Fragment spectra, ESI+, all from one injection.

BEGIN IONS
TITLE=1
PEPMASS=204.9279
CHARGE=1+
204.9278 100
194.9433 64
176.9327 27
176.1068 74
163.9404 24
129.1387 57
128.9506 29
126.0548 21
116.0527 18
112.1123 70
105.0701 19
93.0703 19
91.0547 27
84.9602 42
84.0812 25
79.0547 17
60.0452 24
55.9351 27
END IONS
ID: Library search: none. No formula scored well. Neutral losses: CO to 176.9327. RT = 69 s

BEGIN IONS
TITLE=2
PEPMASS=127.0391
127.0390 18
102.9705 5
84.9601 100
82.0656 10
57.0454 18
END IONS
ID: Ion formula probably C6H7O3+. The call may need more than this one scan. Some main peaks are unassigned, so the spectrum may be mixed. RT = 77 s

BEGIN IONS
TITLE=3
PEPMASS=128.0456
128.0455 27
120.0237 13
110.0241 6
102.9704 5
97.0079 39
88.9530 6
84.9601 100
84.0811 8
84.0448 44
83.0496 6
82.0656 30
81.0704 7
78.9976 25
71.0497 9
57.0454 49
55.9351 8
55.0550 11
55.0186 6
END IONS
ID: Ion formula probably C4H6N3O2+. The call may need more than this one scan. Some main peaks are unassigned, so the spectrum may be mixed. RT = 80 s

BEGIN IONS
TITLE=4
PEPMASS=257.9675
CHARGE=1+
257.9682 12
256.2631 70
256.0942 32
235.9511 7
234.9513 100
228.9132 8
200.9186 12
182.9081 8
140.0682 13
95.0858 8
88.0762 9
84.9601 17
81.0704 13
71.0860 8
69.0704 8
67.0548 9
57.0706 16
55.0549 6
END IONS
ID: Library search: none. No formula scored well. Fragments with one fitting formula: 57.0706 C4H9+, 55.0549 C4H7+. RT = 73 s

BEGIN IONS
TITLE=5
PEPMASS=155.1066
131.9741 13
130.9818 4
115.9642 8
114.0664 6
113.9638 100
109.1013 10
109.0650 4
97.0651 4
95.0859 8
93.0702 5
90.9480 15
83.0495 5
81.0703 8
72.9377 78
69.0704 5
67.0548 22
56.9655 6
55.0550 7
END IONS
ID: C9H15O2+; most likely C9H14O2 as [M+H]+. No structure assigned. Some main peaks are unassigned, so the spectrum may be mixed. RT = 96 s

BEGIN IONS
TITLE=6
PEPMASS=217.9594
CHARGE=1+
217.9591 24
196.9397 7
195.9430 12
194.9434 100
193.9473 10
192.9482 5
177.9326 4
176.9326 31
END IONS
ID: Reads as inorganic or metal-containing ion. RT = 95 s

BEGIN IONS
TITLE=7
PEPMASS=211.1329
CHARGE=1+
186.9650 100
176.9808 50
142.9818 32
107.0857 20 C8H11+
97.0652 18 C6H9O+
95.0859 37 C7H11+
95.0495 17 C6H7O+
93.0702 25 C7H9+
91.0546 18 C7H7+
84.9601 32
83.0859 18 C6H11+
81.0704 46 C6H9+
79.0548 25 C6H7+
69.0705 27 C5H9+
67.0549 35 C5H7+
57.0706 19 C4H9+
56.9655 19
55.0550 27 C4H7+
END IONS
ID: Ion formula probably C12H19O3+. RT = 64 s

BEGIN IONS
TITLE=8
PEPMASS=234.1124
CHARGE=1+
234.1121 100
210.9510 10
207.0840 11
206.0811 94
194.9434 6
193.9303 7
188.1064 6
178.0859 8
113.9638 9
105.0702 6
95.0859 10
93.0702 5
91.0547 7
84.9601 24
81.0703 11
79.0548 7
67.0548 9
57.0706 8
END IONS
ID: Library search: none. Tentative formulas, best first: C13H16NO3+ (66% of fragment height). If right, neutral C13H15NO3, [M+H]+. Assuming C13H16NO3+: main product ions: 206.0811 C11H12NO3+, 178.0859 C10H12NO2+, 105.0702 C8H9+, 95.0859 C7H11+, 93.0702 C7H9+, 91.0547 C7H7+, 81.0703 C6H9+, 79.0548 C6H7+, 67.0548 C5H7+, 57.0706 C4H9+. Neutral losses: C2H4 to 206.0811. RT = 74 s

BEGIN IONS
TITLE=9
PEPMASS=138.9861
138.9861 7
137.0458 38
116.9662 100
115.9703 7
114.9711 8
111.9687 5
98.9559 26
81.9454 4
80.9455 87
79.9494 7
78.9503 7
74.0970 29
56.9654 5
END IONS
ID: Reads as inorganic or metal-containing ion. RT = 62 s

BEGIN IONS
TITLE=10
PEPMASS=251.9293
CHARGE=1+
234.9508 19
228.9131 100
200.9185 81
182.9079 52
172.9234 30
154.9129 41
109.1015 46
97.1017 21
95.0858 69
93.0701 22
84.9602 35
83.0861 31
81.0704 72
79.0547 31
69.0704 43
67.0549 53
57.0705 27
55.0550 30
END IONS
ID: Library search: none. No formula scored well. RT = 93 s

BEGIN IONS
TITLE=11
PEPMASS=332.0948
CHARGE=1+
332.0945 100 precursor
314.0844 69 C11H17NNaO8+
313.2741 17
308.8998 10
296.0724 6
239.2368 8
218.8679 19
164.1747 6
109.1015 8 C8H13+
107.0859 5 C8H11+
95.0859 26 C7H11+
85.1016 6 C6H13+
84.9602 16
83.0859 6 C6H11+
81.0705 9 C6H9+
71.0862 10 C5H11+
69.0704 10 C5H9+
57.0706 31 C4H9+
END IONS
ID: C11H19NNaO9+; most likely C11H19NO9 as [M+Na]+. No structure assigned. RT = 65 s

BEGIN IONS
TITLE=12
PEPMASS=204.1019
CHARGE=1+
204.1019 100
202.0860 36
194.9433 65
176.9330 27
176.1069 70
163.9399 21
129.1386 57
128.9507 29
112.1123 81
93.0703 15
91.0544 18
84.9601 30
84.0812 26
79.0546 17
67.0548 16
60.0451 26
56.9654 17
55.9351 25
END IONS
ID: Ion formula probably C12H14NO2+. This scan alone may not settle the call. RT = 72 s

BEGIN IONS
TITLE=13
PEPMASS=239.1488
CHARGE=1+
194.9428 19
133.0861 44 C6H13O3+
121.1014 17 C9H13+
109.1014 21 C8H13+
107.0856 19 C8H11+
97.1016 22 C7H13+
95.0859 65 C7H11+
93.0702 26 C7H9+
89.0601 100 C4H9O2+
84.9601 27
83.0860 27 C6H11+
81.0704 53 C6H9+
79.0549 20 C6H7+
71.0861 27 C5H11+
69.0705 42 C5H9+
67.0549 51 C5H7+
57.0706 40 C4H9+
55.0550 32 C4H7+
END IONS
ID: Ion formula probably C10H23O6+. RT = 84 s.
Chance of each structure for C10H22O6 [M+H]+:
  pentaethylene glycol, OCCOCCOCCOCCOCCO, p=13%
  not listed, p=87%

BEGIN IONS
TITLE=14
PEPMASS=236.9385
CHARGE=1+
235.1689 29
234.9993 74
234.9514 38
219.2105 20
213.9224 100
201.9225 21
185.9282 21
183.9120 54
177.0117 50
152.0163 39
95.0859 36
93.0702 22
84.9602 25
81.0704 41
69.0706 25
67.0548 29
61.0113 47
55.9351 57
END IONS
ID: Reads as inorganic or metal-containing ion. This scan alone may not settle the call. RT = 104 s

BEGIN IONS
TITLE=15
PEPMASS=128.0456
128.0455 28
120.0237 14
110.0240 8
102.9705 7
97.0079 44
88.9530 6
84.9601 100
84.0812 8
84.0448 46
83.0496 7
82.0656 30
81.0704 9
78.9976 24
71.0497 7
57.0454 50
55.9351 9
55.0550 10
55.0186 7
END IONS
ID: Ion formula probably C4H6N3O2+. The call may need more than this one scan. RT = 105 s

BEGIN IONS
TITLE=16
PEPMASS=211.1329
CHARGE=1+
186.9648 100
176.9803 55
142.9817 35
116.9662 21
114.0663 17
105.0701 18 C8H9+
95.0858 39 C7H11+
93.0702 28 C7H9+
91.0546 20 C7H7+
84.9601 26
83.0859 17 C6H11+
81.0703 35 C6H9+
81.0341 18 C5H5O+
79.0547 25 C6H7+
69.0705 24 C5H9+
67.0548 34 C5H7+
56.9655 26
55.0550 21 C4H7+
END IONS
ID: Ion formula probably C12H19O3+. RT = 96 s

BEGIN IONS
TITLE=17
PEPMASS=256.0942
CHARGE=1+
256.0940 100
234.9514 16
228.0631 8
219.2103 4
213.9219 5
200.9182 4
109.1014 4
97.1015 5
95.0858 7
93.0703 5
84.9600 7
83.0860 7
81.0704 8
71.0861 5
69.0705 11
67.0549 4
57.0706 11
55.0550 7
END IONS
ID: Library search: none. No formula scored well. Neutral losses: C2H4 to 228.0631. Fragments with one fitting formula: 109.1014 C8H13+, 97.1015 C7H13+, 95.0858 C7H11+, 93.0703 C7H9+, 83.0860 C6H11+, 81.0704 C6H9+, 71.0861 C5H11+, 69.0705 C5H9+, 67.0549 C5H7+, 57.0706 C4H9+, 55.0550 C4H7+. RT = 75 s

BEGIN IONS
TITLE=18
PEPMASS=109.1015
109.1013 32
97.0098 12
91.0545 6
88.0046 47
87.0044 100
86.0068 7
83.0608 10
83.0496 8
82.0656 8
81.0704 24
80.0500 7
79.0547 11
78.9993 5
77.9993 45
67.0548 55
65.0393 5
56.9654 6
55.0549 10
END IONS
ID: Ion formula probably C8H13+. This scan alone may not settle the call. Some main peaks are unassigned, so the spectrum may be mixed. RT = 73 s

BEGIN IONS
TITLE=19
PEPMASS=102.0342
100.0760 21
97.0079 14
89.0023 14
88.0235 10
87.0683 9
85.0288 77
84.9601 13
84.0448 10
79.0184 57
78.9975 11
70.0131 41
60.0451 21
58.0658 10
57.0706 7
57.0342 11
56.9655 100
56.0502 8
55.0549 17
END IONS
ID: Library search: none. No formula scored well. RT = 81 s

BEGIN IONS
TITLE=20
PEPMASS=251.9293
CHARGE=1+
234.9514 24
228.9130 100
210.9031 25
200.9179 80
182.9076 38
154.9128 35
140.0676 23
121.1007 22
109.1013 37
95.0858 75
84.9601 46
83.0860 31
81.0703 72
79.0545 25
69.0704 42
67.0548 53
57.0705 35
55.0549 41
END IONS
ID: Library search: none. No formula scored well. RT = 70 s

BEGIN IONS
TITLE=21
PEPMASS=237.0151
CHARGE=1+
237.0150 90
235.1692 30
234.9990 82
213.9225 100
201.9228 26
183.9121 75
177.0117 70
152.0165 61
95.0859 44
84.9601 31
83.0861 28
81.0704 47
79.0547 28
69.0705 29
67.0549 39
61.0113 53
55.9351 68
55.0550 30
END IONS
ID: C10H9N2OS2+; most likely C10H8N2OS2 as [M+H]+. No structure assigned. RT = 65 s

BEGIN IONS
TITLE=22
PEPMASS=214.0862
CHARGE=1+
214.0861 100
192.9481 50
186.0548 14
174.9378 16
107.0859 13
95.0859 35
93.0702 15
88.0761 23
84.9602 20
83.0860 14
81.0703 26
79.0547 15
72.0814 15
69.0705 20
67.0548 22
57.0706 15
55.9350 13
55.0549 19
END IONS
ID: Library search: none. No formula scored well. Neutral losses: C2H4 to 186.0548. Fragments with one fitting formula: 95.0859 C7H11+, 93.0702 C7H9+, 88.0761 C4H10NO+, 83.0860 C6H11+, 81.0703 C6H9+, 79.0547 C6H7+, 72.0814 C4H10N+, 69.0705 C5H9+, 67.0548 C5H7+, 57.0706 C4H9+, 55.0549 C4H7+. RT = 70 s

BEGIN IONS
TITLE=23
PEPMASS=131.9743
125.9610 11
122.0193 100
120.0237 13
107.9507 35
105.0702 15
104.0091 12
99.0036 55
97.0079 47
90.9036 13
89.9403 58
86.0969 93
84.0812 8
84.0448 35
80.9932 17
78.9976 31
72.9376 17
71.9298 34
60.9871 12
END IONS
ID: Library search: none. No formula scored well. RT = 62 s

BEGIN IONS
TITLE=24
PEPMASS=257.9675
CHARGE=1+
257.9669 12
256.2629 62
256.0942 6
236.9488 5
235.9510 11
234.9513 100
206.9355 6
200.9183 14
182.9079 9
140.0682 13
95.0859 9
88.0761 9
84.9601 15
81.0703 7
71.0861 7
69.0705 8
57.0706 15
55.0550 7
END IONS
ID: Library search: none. No formula scored well. Fragments with one fitting formula: 57.0706 C4H9+, 55.0550 C4H7+. RT = 106 s

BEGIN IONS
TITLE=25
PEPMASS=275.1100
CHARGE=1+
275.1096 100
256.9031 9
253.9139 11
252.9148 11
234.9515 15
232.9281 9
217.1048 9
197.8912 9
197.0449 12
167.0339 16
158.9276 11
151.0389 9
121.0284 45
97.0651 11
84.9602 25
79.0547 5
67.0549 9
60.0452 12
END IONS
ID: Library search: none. No formula scored well. Fragments with one fitting formula: 97.0651 C6H9O+, 79.0547 C6H7+, 67.0549 C5H7+, 60.0452 C2H6NO+. RT = 84 s

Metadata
Species: Mus musculus
Mass spectrometer: Q Exactive
This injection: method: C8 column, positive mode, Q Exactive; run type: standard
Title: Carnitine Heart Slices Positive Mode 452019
